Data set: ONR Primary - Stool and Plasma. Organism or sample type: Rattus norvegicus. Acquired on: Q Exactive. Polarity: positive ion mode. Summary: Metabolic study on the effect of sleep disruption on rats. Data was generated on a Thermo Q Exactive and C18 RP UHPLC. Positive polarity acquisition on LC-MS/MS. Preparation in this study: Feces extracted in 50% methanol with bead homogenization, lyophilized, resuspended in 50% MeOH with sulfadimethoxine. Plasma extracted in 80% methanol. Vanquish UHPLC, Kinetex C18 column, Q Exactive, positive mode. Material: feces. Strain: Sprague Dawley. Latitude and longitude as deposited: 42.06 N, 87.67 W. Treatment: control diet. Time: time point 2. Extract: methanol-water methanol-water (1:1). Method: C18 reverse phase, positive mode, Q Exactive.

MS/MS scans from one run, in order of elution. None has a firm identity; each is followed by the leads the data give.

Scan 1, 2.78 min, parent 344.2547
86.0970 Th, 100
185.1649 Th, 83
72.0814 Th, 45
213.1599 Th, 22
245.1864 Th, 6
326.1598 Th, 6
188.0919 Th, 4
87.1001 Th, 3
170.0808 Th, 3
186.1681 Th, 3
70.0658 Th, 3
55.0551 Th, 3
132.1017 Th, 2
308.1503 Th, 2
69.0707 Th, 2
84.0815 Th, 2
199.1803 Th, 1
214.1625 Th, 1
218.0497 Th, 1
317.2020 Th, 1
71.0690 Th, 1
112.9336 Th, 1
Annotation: Tentatively Val-Leu-Ile, CCC(C)C(NC(=O)C(CC(C)C)NC(=O)C(N)C(C)C)C(=O)O or a related isomer (C17H33N3O4, [M+H]+). Estimated probability 0.52.
Candidates for C17H33N3O4 [M+H]+, with the chance of each: Val-Ile-Ile, CCC(C)C(NC(=O)C(NC(=O)C(N)C(C)C)C(C)CC)C(=O)O: 0.06; Val-Ile-Leu, CCC(C)C(NC(=O)C(N)C(C)C)C(=O)NC(CC(C)C)C(=O)O: 0.04; Val-Leu-Ile, CCC(C)C(NC(=O)C(CC(C)C)NC(=O)C(N)C(C)C)C(=O)O: 0.03; not listed: 0.87
Peak formulas, by exact mass: 72.0814 = C4H10N+; 86.0970 = C5H12N+; 185.1649 = C10H21N2O+; 213.1599 = C11H21N2O2+; 245.1864 = C12H25N2O3+ (loss of C5H9NO)

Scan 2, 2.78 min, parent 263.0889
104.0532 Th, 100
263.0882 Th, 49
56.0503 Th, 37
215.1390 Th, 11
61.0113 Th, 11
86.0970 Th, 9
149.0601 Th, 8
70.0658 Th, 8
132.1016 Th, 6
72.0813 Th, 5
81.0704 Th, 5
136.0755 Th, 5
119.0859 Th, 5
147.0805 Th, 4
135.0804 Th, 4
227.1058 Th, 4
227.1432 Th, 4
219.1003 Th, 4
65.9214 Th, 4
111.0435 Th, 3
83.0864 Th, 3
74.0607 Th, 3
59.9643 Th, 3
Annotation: Tentative composition C12H16NaO5+. This ion alone may not settle the call. Much of the strong signal is not assigned to this ion.

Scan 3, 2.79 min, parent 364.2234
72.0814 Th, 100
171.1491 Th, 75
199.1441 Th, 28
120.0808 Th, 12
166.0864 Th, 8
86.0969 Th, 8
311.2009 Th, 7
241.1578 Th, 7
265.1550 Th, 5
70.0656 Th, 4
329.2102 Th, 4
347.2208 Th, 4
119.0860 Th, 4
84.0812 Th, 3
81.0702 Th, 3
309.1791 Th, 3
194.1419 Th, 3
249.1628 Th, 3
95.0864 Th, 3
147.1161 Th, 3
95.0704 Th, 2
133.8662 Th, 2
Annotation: [M+H]+ of C19H29N3O4; probably Val-Val-Phe, CC(C)C(N)C(=O)NC(C(=O)NC(Cc1ccccc1)C(=O)O)C(C)C or a near isomer. Estimated probability 0.75.
Candidates for C19H29N3O4 [M+H]+, with the chance of each: Val-Val-Phe, CC(C)C(N)C(=O)NC(C(=O)NC(Cc1ccccc1)C(=O)O)C(C)C: 0.75; not listed: 0.25
Peak formulas, by exact mass: 70.0656 = C4H8N+; 72.0814 = C4H10N+; 86.0969 = C5H12N+; 120.0808 = C8H10N+; 166.0864 = C9H12NO2+; 171.1491 = C9H19N2O+; 199.1441 = C10H19N2O2+; 265.1550 = C14H21N2O3+ (loss of C5H9NO)

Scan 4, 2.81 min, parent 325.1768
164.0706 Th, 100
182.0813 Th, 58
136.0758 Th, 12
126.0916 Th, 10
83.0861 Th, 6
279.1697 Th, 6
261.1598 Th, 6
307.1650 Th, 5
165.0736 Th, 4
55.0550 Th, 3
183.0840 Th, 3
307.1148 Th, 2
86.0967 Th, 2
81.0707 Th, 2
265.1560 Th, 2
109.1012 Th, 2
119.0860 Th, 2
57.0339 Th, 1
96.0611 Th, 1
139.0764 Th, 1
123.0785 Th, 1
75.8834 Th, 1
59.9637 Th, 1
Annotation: Tentative composition C16H25N2O5+. The call may need more than this one scan. Estimated probability 0.53.
Peak formulas, by exact mass: 83.0861 = C6H11+; 126.0916 = C7H12NO+; 136.0758 = C8H10NO+; 164.0706 = C9H10NO2+; 182.0813 = C9H12NO3+; 261.1598 = C15H21N2O2+ (loss of CH2O2 + H2O); 279.1697 = C15H23N2O3+ (loss of CH2O2); 307.1650 = C16H23N2O4+ (loss of H2O)

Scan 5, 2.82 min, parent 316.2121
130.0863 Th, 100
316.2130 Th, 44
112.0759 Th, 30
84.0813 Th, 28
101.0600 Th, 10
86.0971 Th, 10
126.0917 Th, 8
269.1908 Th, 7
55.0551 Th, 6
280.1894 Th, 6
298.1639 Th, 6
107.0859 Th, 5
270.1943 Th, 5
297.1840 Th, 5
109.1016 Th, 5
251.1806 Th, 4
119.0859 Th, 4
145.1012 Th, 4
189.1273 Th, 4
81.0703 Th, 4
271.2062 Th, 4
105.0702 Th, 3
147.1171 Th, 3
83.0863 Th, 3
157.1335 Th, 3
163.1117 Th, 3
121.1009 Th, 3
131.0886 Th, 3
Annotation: Tentative composition C16H30NO5+. Estimated probability 0.82.
Peak formulas, by exact mass: 55.0551 = C4H7+; 84.0813 = C5H10N+; 86.0971 = C5H12N+; 101.0600 = C5H9O2+; 107.0859 = C8H11+; 109.1016 = C8H13+; 112.0759 = C6H10NO+; 119.0859 = C9H11+; 126.0917 = C7H12NO+; 130.0863 = C6H12NO2+; 316.2130 = C16H30NO5+ precursor

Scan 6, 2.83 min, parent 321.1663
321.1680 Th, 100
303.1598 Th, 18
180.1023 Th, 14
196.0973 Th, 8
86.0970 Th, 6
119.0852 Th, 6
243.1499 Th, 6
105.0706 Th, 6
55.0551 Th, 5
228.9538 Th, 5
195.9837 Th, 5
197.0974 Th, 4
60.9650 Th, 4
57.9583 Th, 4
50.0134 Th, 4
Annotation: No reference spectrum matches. No confident formula. Fragments with one fitting formula: 119.0852 C9H11+, 86.0970 C5H12N+. Commonly read as 86.0970 (leucine or isoleucine immonium), though other structures fit.

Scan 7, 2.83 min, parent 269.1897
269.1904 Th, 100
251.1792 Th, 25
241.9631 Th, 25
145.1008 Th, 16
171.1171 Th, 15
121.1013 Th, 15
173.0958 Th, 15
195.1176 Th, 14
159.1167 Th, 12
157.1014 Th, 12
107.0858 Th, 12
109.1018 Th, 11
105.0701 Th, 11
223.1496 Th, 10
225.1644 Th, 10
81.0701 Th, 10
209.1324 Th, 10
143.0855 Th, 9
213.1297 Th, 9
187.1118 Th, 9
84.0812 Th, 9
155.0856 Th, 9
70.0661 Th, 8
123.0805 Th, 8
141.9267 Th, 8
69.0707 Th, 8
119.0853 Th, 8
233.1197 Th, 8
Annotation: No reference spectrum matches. No confident formula. Losses from the precursor: H2O to 251.1792. Fragments with one fitting formula: 173.0958 C12H13O+, 171.1171 C13H15+, 159.1167 C12H15+, 157.1014 C12H13+, 155.0856 C12H11+, 145.1008 C11H13+, 143.0855 C11H11+, 123.0805 C8H11O+, 121.1013 C9H13+, 119.0853 C9H11+, 107.0858 C8H11+, 105.0701 C8H9+, 81.0701 C6H9+.

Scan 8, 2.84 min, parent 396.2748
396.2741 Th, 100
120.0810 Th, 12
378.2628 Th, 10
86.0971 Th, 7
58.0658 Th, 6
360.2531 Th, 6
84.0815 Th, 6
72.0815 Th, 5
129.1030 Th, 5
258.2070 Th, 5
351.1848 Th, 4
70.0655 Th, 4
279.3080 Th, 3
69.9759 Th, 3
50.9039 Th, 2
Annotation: Likely formula C22H37NO5 ([M+H]+, ion C22H38NO5+). Estimated probability 0.70.
Peak formulas, by exact mass: 58.0658 = C3H8N+; 70.0655 = C4H8N+; 72.0815 = C4H10N+; 84.0815 = C5H10N+; 86.0971 = C5H12N+; 120.0810 = C8H10N+; 258.2070 = C14H28NO3+; 360.2531 = C22H34NO3+ (loss of 2 H2O); 396.2741 = C22H38NO5+ precursor

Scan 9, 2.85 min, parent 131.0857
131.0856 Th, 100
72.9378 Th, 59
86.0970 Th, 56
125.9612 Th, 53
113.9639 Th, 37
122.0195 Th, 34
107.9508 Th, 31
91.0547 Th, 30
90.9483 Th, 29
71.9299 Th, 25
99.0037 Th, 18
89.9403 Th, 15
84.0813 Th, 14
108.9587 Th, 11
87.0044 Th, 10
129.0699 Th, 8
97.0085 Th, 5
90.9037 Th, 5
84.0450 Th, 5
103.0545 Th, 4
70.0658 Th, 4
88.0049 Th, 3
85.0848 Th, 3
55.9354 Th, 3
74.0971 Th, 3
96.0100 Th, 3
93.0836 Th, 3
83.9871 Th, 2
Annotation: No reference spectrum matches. No confident formula. Fragments with one fitting formula: 129.0699 C10H9+, 103.0545 C8H7+, 91.0547 C7H7+. Commonly read as 91.0547 (benzyl or tropylium), though other structures fit.

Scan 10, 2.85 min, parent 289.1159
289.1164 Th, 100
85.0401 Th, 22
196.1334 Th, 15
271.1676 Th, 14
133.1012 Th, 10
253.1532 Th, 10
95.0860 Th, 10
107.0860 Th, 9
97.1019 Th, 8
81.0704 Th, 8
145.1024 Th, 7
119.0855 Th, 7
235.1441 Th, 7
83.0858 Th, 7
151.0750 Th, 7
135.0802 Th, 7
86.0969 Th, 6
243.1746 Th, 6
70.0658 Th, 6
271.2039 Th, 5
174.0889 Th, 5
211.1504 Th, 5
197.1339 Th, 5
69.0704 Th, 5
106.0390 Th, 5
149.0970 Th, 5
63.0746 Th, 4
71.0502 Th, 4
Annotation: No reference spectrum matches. No confident formula. Fragments with one fitting formula: 135.0802 C9H11O+, 133.1012 C10H13+, 119.0855 C9H11+, 107.0860 C8H11+, 95.0860 C7H11+, 86.0969 C5H12N+, 85.0401 C3H5N2O+, 83.0858 C6H11+, 81.0704 C6H9+. Commonly read as 86.0969 (leucine or isoleucine immonium), though other structures fit.

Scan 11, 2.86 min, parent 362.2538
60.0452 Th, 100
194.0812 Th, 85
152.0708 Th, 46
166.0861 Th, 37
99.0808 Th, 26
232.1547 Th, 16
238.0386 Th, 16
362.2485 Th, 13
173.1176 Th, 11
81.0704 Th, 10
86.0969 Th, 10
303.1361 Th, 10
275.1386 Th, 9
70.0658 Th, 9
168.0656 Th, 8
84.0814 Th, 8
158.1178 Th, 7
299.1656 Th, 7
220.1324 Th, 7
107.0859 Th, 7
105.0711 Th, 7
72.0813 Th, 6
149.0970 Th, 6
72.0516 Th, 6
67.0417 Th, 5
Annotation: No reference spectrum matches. No confident formula. Fragments with one fitting formula: 173.1176 C9H17O3+, 158.1178 C8H16NO2+, 152.0708 C8H10NO2+, 107.0859 C8H11+, 99.0808 C6H11O+, 86.0969 C5H12N+, 81.0704 C6H9+, 72.0813 C4H10N+.

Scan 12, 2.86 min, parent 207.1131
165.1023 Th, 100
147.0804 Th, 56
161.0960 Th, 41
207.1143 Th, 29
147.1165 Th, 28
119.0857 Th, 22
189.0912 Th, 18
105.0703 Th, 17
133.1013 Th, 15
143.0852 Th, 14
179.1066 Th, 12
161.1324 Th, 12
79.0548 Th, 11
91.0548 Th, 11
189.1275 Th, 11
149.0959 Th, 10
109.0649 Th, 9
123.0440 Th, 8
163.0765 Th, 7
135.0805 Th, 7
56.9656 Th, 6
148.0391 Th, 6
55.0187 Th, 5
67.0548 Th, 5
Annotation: Tentative composition C11H15N2O2+. Estimated probability 0.72.
Peak formulas, by exact mass: 55.0187 = C3H3O+; 67.0548 = C5H7+; 79.0548 = C6H7+; 91.0548 = C7H7+; 105.0703 = C8H9+; 109.0649 = C7H9O+ (loss of C4H6N2O); 119.0857 = C9H11+ (loss of C2H4N2O2); 123.0440 = C7H7O2+ (loss of C4H8N2); 133.1013 = C10H13+ (loss of CH2N2O2); 135.0805 = C9H11O+ (loss of C2H4N2O); 147.0804 = C10H11O+ (loss of CH4N2O); 148.0391 = C8H6NO2+ (loss of C3H9N); 149.0959 = C10H13O+ (loss of CH2N2O); 165.1023 = C9H13N2O+ (loss of C2H2O); 207.1143 = C11H15N2O2+ precursor

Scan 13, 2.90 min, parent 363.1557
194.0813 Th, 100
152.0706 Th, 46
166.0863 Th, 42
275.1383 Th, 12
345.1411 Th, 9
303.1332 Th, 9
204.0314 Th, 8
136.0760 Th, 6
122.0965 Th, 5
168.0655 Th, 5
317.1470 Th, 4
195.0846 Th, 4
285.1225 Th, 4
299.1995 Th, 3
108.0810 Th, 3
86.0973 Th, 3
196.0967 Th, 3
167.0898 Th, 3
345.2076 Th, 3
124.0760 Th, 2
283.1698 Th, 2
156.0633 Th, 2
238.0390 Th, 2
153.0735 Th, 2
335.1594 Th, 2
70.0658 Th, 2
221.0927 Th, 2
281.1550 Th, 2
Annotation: Tentative composition C18H23N2O6+. Estimated probability 0.50.
Peak formulas, by exact mass: 122.0965 = C8H12N+; 136.0760 = C8H10NO+; 152.0706 = C8H10NO2+; 166.0863 = C9H12NO2+; 168.0655 = C8H10NO3+; 194.0813 = C10H12NO3+; 275.1383 = C15H19N2O3+ (loss of C3H4O3); 303.1332 = C16H19N2O4+ (loss of C2H4O2)

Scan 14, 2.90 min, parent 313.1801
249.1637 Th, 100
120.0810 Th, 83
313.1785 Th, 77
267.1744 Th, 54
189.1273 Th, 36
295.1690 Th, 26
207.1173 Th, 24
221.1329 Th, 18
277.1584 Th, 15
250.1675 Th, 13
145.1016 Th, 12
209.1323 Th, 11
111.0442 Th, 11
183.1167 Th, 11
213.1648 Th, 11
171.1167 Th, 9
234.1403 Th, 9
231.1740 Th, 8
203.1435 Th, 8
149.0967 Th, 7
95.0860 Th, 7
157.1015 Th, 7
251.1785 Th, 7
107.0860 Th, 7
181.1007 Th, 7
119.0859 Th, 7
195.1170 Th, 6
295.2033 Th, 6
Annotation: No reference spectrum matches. No confident formula. Losses from the precursor: H2O to 295.1690, 2 H2O to 277.1584, CH2O2 to 267.1744, CH2O2 + H2O to 249.1637. Fragments with one fitting formula: 171.1167 C13H15+, 157.1015 C12H13+, 149.0967 C10H13O+, 145.1016 C11H13+, 120.0810 C8H10N+, 119.0859 C9H11+, 111.0442 C6H7O2+, 107.0860 C8H11+, 95.0860 C7H11+. Commonly read as 120.0810 (phenylalanine immonium), though other structures fit.

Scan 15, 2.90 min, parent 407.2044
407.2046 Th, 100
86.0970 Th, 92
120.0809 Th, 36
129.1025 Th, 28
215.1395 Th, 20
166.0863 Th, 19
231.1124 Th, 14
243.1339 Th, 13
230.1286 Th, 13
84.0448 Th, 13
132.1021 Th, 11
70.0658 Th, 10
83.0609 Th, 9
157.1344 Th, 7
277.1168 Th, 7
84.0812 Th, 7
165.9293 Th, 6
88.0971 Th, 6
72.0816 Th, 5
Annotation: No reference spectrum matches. No confident formula. Fragments with one fitting formula: 166.0863 C9H12NO2+, 132.1021 C6H14NO2+, 129.1025 C6H13N2O+, 120.0809 C8H10N+, 84.0812 C5H10N+, 84.0448 C4H6NO+, 83.0609 C4H7N2+. Commonly read as 120.0809 (phenylalanine immonium), though other structures fit.
